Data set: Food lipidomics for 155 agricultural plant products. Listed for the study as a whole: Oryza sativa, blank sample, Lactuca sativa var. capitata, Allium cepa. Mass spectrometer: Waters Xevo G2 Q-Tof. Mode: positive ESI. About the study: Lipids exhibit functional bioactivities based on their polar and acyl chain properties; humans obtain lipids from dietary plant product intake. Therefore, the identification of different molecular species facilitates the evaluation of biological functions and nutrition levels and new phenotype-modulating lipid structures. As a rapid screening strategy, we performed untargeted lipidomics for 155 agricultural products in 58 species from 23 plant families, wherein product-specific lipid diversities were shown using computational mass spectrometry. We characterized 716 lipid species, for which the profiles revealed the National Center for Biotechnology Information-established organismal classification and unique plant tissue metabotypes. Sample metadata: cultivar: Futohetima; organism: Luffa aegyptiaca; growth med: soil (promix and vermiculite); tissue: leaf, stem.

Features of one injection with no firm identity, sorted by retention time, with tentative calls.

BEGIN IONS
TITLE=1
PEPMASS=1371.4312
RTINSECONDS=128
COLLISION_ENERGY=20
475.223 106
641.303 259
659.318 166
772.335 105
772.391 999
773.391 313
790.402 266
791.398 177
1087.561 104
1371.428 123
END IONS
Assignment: Likely multiply charged ion. This ion alone may not settle the call. The spectrum may be mixed.

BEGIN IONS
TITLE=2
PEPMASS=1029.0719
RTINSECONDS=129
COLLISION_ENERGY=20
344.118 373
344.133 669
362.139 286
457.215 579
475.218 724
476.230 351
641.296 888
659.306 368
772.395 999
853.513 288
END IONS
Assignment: Likely multiply charged ion. This ion alone may not settle the call. The spectrum may be mixed.

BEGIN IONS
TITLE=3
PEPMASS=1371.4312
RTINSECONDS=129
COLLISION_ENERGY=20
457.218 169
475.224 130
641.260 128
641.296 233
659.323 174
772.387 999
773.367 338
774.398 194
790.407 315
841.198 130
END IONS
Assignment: Likely multiply charged ion. This ion alone may not settle the call. The spectrum may be mixed.

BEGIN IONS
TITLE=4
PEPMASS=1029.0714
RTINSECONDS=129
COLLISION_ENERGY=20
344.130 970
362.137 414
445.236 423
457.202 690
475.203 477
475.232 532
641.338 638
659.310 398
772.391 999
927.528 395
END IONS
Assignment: Likely multiply charged ion. This ion alone may not settle the call. The spectrum may be mixed.

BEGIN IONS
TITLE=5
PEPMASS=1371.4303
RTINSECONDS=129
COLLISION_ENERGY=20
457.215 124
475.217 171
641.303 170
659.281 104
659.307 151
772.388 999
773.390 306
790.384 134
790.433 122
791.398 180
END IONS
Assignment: Likely multiply charged ion. This ion alone may not settle the call. The spectrum may be mixed.

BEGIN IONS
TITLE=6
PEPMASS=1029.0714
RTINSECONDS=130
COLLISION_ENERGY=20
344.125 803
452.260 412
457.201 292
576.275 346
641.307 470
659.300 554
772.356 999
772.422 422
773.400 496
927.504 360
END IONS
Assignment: Likely multiply charged ion. This ion alone may not settle the call. The spectrum may be mixed.

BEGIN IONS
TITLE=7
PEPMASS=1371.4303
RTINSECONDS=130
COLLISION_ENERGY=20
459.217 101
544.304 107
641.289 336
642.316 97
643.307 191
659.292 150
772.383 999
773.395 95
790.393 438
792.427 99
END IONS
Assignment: Likely multiply charged ion. This ion alone may not settle the call. The spectrum may be mixed.

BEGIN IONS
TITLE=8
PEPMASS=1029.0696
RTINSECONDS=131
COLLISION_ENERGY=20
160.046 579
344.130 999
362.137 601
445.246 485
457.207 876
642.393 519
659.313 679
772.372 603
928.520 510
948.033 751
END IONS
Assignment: Likely multiply charged ion. This ion alone may not settle the call. The spectrum may be mixed.

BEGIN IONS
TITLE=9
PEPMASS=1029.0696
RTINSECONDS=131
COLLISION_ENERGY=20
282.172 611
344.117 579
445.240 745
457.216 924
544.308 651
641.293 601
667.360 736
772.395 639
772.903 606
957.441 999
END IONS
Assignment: Likely multiply charged ion. This ion alone may not settle the call. The spectrum may be mixed.

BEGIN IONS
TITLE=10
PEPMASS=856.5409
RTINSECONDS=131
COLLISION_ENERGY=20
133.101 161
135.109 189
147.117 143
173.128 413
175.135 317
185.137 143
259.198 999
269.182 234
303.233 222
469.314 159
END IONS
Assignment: Small ions: 147.117 C11H15+, 133.101 C10H13+.

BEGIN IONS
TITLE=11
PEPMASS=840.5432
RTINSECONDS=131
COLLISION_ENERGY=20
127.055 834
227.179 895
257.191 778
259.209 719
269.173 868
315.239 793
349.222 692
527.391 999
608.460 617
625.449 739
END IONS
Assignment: Ion formula probably C45H78NO13+.
Peaks:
m/z 625.449 C32H65O11+
m/z 527.391 C30H55O7+
m/z 349.222 C17H33O7+
m/z 269.173 C15H25O4+
m/z 257.191 C18H25O+
m/z 227.179 C17H23+
m/z 127.055 C10H7+

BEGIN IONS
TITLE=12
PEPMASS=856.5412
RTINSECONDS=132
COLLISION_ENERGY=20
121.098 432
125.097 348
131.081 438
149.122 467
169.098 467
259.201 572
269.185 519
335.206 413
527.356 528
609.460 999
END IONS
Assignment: Small ions: 131.081 C5H11N2O2+, 125.097 C8H13O+.

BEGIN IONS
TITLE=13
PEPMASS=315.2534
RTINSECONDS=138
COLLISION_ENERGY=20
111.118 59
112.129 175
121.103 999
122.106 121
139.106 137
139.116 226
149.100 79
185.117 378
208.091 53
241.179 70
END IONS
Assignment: The ion is C18H35O4+. Some main peaks are unassigned, so the spectrum may be mixed.

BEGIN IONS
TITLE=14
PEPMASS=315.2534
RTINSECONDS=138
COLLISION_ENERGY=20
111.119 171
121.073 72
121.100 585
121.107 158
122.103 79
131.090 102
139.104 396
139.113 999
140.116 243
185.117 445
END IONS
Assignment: Tentatively Dibutyl sebacate, CCCCOC(=O)CCCCCCCCC(=O)OCCCC (C18H34O4, [M+H]+). Some main peaks are unassigned, so the spectrum may be mixed.

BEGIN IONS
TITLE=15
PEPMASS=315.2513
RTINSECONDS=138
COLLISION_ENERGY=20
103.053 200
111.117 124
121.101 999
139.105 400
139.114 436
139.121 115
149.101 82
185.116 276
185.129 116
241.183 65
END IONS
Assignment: Tentatively Dibutyl sebacate, CCCCOC(=O)CCCCCCCCC(=O)OCCCC or a related isomer (C18H34O4, [M+H]+).

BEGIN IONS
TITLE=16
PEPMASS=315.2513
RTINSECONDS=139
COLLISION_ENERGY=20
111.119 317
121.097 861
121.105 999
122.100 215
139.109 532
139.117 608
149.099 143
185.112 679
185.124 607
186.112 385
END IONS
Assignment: The ion is C18H35O4+. This scan alone may not settle the call. Some main peaks are unassigned, so the spectrum may be mixed.

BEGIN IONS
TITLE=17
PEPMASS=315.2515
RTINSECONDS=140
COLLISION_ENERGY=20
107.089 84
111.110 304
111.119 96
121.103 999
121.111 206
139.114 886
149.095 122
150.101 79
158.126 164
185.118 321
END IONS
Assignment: The ion is C18H35O4+. This scan alone may not settle the call. Some main peaks are unassigned, so the spectrum may be mixed.

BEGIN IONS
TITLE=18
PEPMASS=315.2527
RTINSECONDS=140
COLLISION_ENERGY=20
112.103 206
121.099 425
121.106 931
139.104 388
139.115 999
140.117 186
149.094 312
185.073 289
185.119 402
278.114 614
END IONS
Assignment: The ion is C18H35O4+. This scan alone may not settle the call. Some main peaks are unassigned, so the spectrum may be mixed.

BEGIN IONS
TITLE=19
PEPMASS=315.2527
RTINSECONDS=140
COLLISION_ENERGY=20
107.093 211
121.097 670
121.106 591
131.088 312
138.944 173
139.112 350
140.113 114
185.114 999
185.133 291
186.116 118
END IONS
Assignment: The ion is C18H35O4+. This scan alone may not settle the call. Some main peaks are unassigned, so the spectrum may be mixed.

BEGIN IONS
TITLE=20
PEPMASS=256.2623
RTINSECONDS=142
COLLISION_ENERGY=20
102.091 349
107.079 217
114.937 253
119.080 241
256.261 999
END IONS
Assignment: Ion formula probably C16H34NO+.

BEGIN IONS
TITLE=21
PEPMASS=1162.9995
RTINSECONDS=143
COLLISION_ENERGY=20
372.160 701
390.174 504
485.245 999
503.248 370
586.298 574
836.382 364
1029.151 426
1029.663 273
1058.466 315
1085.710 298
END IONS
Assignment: Likely multiply charged ion. This ion alone may not settle the call. The spectrum may be mixed.

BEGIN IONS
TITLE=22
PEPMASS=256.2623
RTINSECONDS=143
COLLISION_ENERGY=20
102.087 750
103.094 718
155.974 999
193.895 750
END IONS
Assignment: Ion formula probably C16H34NO+. This scan alone may not settle the call.

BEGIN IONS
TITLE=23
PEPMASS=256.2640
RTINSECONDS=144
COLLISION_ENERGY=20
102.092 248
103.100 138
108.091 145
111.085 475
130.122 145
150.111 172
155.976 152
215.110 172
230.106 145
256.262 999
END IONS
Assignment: The ion is C16H34NO+. This scan alone may not settle the call.

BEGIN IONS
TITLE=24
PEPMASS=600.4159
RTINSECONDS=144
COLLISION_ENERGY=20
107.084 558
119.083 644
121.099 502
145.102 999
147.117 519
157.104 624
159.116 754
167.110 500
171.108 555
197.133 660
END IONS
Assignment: Small ions: 147.117 C11H15+.

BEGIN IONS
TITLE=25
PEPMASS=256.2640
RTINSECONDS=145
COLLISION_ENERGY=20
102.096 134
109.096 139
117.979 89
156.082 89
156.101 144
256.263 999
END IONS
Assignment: Ion formula probably C16H34NO+. This scan alone may not settle the call.

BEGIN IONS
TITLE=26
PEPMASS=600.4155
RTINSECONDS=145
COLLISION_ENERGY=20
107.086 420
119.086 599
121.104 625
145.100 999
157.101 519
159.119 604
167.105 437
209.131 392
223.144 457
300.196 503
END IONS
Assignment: Small ions: 157.101 C12H13+, 119.086 C9H11+, 107.086 C8H11+.

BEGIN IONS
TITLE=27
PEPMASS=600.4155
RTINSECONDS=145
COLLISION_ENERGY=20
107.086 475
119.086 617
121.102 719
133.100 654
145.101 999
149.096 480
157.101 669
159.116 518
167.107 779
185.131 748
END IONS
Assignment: Small ions: 159.116 C12H15+, 157.101 C12H13+, 145.101 C11H13+, 119.086 C9H11+, 107.086 C8H11+.

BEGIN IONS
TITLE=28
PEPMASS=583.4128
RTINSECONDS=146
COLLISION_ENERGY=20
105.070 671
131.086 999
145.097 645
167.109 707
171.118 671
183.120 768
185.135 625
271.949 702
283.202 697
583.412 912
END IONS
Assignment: Ion formula probably C40H55O3+. This scan alone may not settle the call. Some main peaks are unassigned, so the spectrum may be mixed.

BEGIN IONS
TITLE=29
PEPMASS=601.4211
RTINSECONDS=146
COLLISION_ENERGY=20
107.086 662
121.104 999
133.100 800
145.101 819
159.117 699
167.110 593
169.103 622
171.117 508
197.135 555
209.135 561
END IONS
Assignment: The ion is C40H57O4+. This scan alone may not settle the call.

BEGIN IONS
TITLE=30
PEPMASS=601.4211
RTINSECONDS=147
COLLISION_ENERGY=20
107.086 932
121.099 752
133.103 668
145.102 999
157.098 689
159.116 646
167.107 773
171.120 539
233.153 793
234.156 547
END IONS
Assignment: The ion is C40H57O4+. This scan alone may not settle the call. Some main peaks are unassigned, so the spectrum may be mixed.

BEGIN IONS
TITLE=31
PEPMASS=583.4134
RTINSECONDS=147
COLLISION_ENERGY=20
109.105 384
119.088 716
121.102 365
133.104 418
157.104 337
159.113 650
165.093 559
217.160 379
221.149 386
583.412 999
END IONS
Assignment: Ion formula probably C40H55O3+. Some main peaks are unassigned, so the spectrum may be mixed.

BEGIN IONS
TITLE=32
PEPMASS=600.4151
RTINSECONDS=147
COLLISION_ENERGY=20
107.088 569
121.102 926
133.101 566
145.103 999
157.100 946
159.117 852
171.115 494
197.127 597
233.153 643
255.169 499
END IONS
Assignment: Small ions: 159.117 C12H15+, 157.100 C12H13+, 133.101 C10H13+.

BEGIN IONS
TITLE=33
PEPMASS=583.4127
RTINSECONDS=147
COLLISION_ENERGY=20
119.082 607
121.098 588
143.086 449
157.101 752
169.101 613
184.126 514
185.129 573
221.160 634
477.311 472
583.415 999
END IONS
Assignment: The ion is C40H55O3+. This ion alone may not settle the call. Some main peaks are unassigned, so the spectrum may be mixed.

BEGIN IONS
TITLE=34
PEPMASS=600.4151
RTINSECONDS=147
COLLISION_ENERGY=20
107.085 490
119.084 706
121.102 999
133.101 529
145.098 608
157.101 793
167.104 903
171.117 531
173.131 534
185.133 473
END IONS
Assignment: Small ions: 171.117 C13H15+, 157.101 C12H13+, 133.101 C10H13+, 107.085 C8H11+.
